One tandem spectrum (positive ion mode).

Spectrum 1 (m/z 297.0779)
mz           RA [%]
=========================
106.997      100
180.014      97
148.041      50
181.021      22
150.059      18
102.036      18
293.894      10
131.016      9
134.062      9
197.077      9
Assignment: Unassigned. It comes off at 0.6 min.

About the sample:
Source: Homo sapiens
Mass spectrometer: maXis impact HD
Method: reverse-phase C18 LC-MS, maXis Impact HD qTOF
Extract: 90% ethanol-water
Material: stool (fecal swab)
Project: American Gut Phase 1 - Metabolomics
Keywords: human, stool, fecal, metabolome
